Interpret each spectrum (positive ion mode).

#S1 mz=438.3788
89.0597;100,
133.0859;64,
239.1489;43 C10H23O6+,
71.0858;15 C5H11+,
57.0704;12 C4H9+,
177.1117;11,
85.1011;9 C6H13+,
421.3525;6 C23H49O6+,
195.1222;5 C8H19O5+,
151.0963;5 C6H15O4+
Call: Likely formula C23H48O6 ([M+NH4]+, ion C23H52NO6+). Class: Organooxygen compounds. Elutes at 7.4 min.
Ranked candidates for C23H48O6 [M+NH4]+: 2-[2-[2-[2-(2-tridecoxyethoxy)ethoxy]ethoxy]ethoxy]ethanol, CCCCCCCCCCCCCOCCOCCOCCOCCOCCO: 0.13 | CCCCCCCCCCCC(C)OCCOCCOCCOCCOCCO (in silico): 0.08 | CCCCCCCC(CCCCC)OCCOCCOCCOCCOCCO: 0.03 | not listed: 0.76

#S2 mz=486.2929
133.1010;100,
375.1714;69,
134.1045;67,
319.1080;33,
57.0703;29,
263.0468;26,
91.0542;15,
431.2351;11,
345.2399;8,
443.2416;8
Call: Ion formula probably C29H41O6+. The selected precursor is its M+1 isotope peak. Elutes at 7.5 min.

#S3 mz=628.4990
89.0597;100 C4H9O2+,
133.0859;49 C6H13O3+,
177.1115;19 C8H17O4+,
415.2533;8 C18H39O10+,
604.0942;7,
597.6733;6,
470.3676;6,
309.2801;5,
122.1363;5
Call: Tentatively CCCCCCCCCCCCCCOCCOCCOCCOCCOCCOCCOCCOCCOCCO or a related isomer (C32H66O10, [M+NH4]+). Class: Organooxygen compounds. Elutes at 7.7 min.
Ranked candidates for C32H66O10 [M+NH4]+: CCCCCCCCCCCCCCOCCOCCOCCOCCOCCOCCOCCOCCOCCO: 0.65 | not listed: 0.35

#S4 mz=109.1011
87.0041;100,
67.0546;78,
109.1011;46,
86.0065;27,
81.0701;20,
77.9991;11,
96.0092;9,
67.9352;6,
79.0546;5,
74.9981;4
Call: The ion is C8H13+. A better scan would help confirm this. Elutes at 7.8 min.

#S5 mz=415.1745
107.0491;100 C7H7O+,
83.0492;27 C5H7O+,
119.0855;21 C9H11+,
415.1745;20 C23H27O7+ precursor,
159.0802;8 C11H11O+,
121.0645;4,
149.0594;2,
309.1339;2,
55.0547;2
Call: Ion formula probably C23H27O7+. A better scan would help confirm this. Elutes at 8.0 min.

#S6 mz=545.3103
267.1227;100 C14H19O5+,
323.1847;67 C18H27O5+ (piece *CC(CO)(CO)COC(=O)CCc1ccc(O)c(C(C)(C)C)c1),
163.1115;56 C11H15O+ (piece *Cc1ccc(O)c(C(C)(C)C)c1),
107.0492;33 C7H7O+ hydroxybenzyl,
149.0595;19 C9H9O2+,
83.0492;19 C5H7O+,
415.1767;16,
101.0597;9 C5H9O2+,
527.2986;7,
161.0811;6 C7H13O4+
Call: [M+H]+ of C31H44O8, probably CC(C)(C)c1cc(CCC(=O)OCC(CO)(CO)COC(=O)CCc2ccc(O)c(C(C)(C)C)c2)ccc1O. Class: Benzene and substituted derivatives. Elutes at 8.0 min.
Ranked candidates for C31H44O8 [M+H]+: CC(C)(C)c1cc(CCC(=O)OCC(CO)(CO)COC(=O)CCc2ccc(O)c(C(C)(C)C)c2)ccc1O: 0.72 | not listed: 0.28

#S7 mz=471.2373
163.1116;100 C11H15O+,
107.0491;56 C7H7O+,
471.2379;33 C27H35O7+ precursor,
83.0492;32 C5H7O+,
149.0597;15 C9H9O2+,
159.0806;7 C11H11O+,
309.1324;6 C16H21O6+,
147.0809;3,
57.0703;3,
66.8900;3
Call: The ion is C27H35O7+. A better scan would help confirm this. Elutes at 8.0 min.

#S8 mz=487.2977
375.1718;100 C21H28O4P+,
319.1092;54 C17H20O4P+,
57.0704;37 C4H9+,
263.0466;33 C13H12O4P+,
431.2343;19 C25H36O4P+,
50.9531;3
Call: Tentatively CC(C)(C)c1cc2c(c(C(C)(C)C)c1)OP(=O)(O)Oc1c(cc(C(C)(C)C)cc1C(C)(C)C)C2 (C29H43O4P, [M+H]+). Elutes at 8.3 min.
Ranked candidates for C29H43O4P [M+H]+: CC(C)(C)c1cc2c(c(C(C)(C)C)c1)OP(=O)(O)Oc1c(cc(C(C)(C)C)cc1C(C)(C)C)C2: 0.54 | CC(C)(C)c1ccc2c(C(C)(C)C)c1Cc1c(C(C)(C)C)ccc(c1C(C)(C)C)OP(=O)(O)O2: 0.04 | COP1(=O)Oc2c(cc(C(C)(C)C)cc2C(C)(C)C)-c2cc(C(C)(C)C)cc(C(C)(C)C)c2O1: 0.04 | CC(C)(C)c1cc2c(c(C(C)(C)C)c1)Cc1c(cc(C(C)(C)C)cc1C(C)(C)C)OP(=O)(O)O2: 0.04 | not listed: 0.34

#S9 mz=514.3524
205.1222;100 C13H17O2+,
149.0596;84 C9H9O2+,
219.1743;50 C15H23O+,
107.0490;48 C7H7O+,
163.1115;12 C11H15O+,
329.1373;11,
57.0703;5 C4H9+,
385.1962;4,
195.1812;4,
347.1497;4
Call: Likely formula C31H44O5 ([M+NH4]+, ion C31H48NO5+). Elutes at 8.4 min.
Ranked candidates for C31H44O5 [M+NH4]+: Cc1cc(CCC(=O)O)cc(C(C)(C)C)c1OC(=O)CCc1cc(C(C)(C)C)c(O)c(C(C)(C)C)c1: 0.15 | not listed: 0.85

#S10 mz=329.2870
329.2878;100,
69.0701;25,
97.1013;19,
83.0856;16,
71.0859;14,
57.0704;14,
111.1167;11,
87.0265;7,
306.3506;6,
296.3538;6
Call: Candidate ion formulas, none certain: C20H41OS+ (score 0.13, explains 62%). Small ions: 111.1167 C8H15+, 97.1013 C7H13+, 83.0856 C6H11+, 71.0859 C5H11+, 69.0701 C5H9+. Elutes at 8.5 min.

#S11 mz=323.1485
107.0491;100 C7H7O+,
83.0492;39 C5H7O+,
323.1488;28 C17H23O6+ precursor,
57.0340;6 C3H5O+,
159.0804;5 C11H11O+,
121.0646;3,
55.0547;3,
127.0754;3,
217.1073;2
Call: Ion formula probably C17H23O6+. Possibly formed in the source. Elutes at 8.5 min.

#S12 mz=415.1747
119.0855;100 C9H11+,
107.0491;34 C7H7O+,
83.0494;11 C5H7O+,
415.1741;5 C23H27O7+ precursor,
379.0185;2,
89.0094;2,
334.0463;2,
64.9776;2
Call: Ion formula probably C23H27O7+. Elutes at 8.5 min.

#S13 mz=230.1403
230.1402;100 C12H16N5+ precursor,
148.0866;15 C8H10N3+,
124.0870;8 C6H10N3+,
138.9221;5,
85.9902;4
Call: Ion formula probably C12H16N5+. A better scan would help confirm this. Elutes at 9.0 min.

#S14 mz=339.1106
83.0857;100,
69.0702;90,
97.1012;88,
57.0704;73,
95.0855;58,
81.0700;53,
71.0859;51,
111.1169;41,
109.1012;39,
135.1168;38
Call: Candidate ion formulas, none certain: C16H20ClN2O4+ (score 0.30, explains 80%). Small ions: 135.1168 C10H15+, 111.1169 C8H15+, 109.1012 C8H13+, 97.1012 C7H13+, 95.0855 C7H11+, 83.0857 C6H11+, 81.0700 C6H9+, 71.0859 C5H11+, 69.0702 C5H9+. Elutes at 9.1 min.

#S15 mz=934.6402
219.1743;100 C15H23O+,
415.1752;94 C23H27O7+,
163.1117;87 C11H15O+,
471.2381;70 C27H35O7+,
527.2996;57 C31H43O7+,
107.0492;40 C7H7O+,
83.0493;37 C5H7O+,
149.0599;33 C9H9O2+,
563.2283;10,
581.2374;9 C32H37O10+
Call: Tentatively CC(C)(C)c1cc(CCC(=O)OCC(CO)(COC(=O)CCc2cc(C(C)(C)C)c(O)c(C(C)(C)C)c2)COC(=O)CCc2cc(C(C)(C)C)c(O)c(C(C)(C)C)c2)cc(C(C)(C)C)c1O (C56H84O10, [M+NH4]+). Class: Benzene and substituted derivatives. Elutes at 9.4 min.
Ranked candidates for C56H84O10 [M+NH4]+: CC(C)(C)c1cc(CCC(=O)OCC(CO)(COC(=O)CCc2cc(C(C)(C)C)c(O)c(C(C)(C)C)c2)COC(=O)CCc2cc(C(C)(C)C)c(O)c(C(C)(C)C)c2)cc(C(C)(C)C)c1O: 0.67 | not listed: 0.33

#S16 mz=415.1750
107.0491;100 C7H7O+,
119.0855;81 C9H11+,
83.0492;25 C5H7O+,
415.1751;20 C23H27O7+ precursor,
159.0805;8 C11H11O+,
121.0647;6 C8H9O+,
149.8860;3,
378.9569;3,
137.1227;2,
187.1015;2
Call: The ion is C23H27O7+. A better scan would help confirm this. Elutes at 9.4 min.

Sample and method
MS platform: Q Exactive
Run type: blank
Method: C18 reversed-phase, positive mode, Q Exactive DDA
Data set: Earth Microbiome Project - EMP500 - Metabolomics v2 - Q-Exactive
